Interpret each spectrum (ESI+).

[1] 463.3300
239.082; 16 C14H11N2O2+
251.082; 50 C15H11N2O2+
252.089; 1
350.199; 89 C22H26N2O2+•
351.207; 100 C22H27N2O2+
363.207; 45 C23H27N2O2+
364.210; 14
445.322; 5 C30H41N2O+ loss of H2O
463.332; 99 C30H43N2O2+ (precursor)
Annotation: [M+H]+ of C30H42N2O2; a weak lead is 1,4-bis(octylamino)anthracene-9,10-dione, CCCCCCCCNc1ccc(NCCCCCCCC)c2c1C(=O)c1ccccc1C2=O or something close to it. tR 18.1 min.
Structure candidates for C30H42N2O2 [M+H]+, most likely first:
1,4-bis(octylamino)anthracene-9,10-dione, CCCCCCCCNc1ccc(NCCCCCCCC)c2c1C(=O)c1ccccc1C2=O, p=26%
1,4-bis(2-ethylhexylamino)anthracene-9,10-dione, CCCCC(CC)CNc1ccc(NCC(CC)CCCC)c2c1C(=O)c1ccccc1C2=O, p=26%
other, p=48%

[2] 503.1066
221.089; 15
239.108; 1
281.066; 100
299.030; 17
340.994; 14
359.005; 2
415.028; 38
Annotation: Reads as siloxane background ion. A better scan would help confirm this. tR 18.7 min.

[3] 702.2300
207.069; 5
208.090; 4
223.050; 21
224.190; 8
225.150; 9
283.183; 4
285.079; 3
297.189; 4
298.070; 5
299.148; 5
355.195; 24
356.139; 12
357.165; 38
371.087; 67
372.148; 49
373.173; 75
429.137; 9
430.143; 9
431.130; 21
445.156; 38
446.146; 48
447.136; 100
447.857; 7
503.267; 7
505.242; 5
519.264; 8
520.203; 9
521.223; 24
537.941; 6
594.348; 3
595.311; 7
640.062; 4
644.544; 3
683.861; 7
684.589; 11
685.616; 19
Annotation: Reads as siloxane background ion. A better scan would help confirm this. tR 18.4 min.

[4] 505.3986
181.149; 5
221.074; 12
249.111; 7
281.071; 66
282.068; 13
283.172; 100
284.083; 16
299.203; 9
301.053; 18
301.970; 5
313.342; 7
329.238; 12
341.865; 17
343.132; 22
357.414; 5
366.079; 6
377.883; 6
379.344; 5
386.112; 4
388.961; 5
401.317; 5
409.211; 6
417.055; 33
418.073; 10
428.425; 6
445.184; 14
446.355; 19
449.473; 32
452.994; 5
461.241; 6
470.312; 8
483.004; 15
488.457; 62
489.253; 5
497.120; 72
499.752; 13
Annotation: Tentative composition C30H53N2O4+. A better scan would help confirm this. Much of the strong signal is not assigned to this ion. tR 18.3 min.

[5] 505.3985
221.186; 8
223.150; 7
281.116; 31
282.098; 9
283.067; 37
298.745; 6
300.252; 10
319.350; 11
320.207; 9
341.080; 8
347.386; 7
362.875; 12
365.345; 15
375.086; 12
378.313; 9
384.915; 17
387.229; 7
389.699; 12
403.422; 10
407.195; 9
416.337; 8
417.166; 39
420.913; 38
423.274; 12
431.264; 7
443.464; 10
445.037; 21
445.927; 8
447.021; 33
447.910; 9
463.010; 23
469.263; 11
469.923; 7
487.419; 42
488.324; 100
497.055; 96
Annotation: Tentative composition C30H53N2O4+. A better scan would help confirm this. Much of the strong signal is not assigned to this ion. tR 17.8 min.

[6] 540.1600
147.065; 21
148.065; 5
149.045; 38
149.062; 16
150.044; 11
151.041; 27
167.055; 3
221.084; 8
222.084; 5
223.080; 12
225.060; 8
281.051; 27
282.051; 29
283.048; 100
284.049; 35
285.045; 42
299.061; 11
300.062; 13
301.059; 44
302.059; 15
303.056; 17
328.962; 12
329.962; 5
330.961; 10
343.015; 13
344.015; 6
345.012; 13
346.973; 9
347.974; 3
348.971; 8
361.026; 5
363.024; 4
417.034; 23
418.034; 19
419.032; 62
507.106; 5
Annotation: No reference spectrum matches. Formula: undetermined. Low-mass fragments fit 149.045 C5H9O5+, 147.065 C6H11O4+. tR 18.7 min.

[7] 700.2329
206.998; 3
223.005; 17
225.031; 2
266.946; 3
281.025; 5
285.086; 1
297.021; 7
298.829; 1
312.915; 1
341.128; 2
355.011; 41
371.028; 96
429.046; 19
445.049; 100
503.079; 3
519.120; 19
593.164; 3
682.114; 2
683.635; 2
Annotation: Reads as siloxane background ion. A better scan would help confirm this. tR 18.4 min.

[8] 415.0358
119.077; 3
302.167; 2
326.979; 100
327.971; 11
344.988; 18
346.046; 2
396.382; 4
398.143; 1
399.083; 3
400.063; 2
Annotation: Reads as inorganic or metal-containing ion. A better scan would help confirm this. tR 18.7 min.

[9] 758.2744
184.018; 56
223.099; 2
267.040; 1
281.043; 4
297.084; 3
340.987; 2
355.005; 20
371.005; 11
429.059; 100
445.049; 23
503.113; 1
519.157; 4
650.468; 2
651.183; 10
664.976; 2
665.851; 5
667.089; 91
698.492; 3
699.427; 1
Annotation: Reads as siloxane background ion. A better scan would help confirm this. tR 18.6 min.

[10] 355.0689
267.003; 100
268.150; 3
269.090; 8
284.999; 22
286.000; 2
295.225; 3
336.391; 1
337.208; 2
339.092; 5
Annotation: Reads as siloxane background ion. A better scan would help confirm this. tR 18.2 min.

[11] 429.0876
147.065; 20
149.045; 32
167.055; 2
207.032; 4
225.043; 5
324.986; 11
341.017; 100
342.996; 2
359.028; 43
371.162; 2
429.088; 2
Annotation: Reads as siloxane background ion. tR 18.5 min.

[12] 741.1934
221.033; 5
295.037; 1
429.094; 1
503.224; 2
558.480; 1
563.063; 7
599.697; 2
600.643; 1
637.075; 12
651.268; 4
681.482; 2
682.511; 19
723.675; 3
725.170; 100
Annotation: Reads as siloxane background ion. A better scan would help confirm this. tR 18.1 min.

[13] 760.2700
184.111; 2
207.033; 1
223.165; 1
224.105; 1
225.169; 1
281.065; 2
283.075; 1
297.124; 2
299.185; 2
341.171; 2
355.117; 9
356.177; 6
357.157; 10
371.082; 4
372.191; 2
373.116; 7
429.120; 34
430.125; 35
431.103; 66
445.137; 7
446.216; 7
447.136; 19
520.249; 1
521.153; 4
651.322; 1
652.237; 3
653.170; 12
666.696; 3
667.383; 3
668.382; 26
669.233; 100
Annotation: Reads as siloxane background ion. A better scan would help confirm this. tR 18.5 min.

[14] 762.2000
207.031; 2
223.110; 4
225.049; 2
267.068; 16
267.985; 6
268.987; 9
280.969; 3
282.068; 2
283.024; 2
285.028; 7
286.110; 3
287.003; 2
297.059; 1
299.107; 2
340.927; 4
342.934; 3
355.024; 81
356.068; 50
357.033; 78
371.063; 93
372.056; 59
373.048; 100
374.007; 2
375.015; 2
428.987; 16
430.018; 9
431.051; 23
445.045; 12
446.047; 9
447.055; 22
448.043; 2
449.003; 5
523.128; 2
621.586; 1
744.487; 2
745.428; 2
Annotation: Reads as siloxane background ion. A better scan would help confirm this. tR 18.0 min.

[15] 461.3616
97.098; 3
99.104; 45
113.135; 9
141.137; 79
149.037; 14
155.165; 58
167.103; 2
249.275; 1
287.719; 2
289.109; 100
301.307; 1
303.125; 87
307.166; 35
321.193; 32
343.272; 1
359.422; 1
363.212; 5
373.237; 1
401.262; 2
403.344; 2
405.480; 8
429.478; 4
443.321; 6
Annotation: The ion is C29H49O4+. A better scan would help confirm this. Much of the strong signal is not assigned to this ion. tR 18.0 min.

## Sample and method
Acquired on: LTQ Velos ETD
Sample: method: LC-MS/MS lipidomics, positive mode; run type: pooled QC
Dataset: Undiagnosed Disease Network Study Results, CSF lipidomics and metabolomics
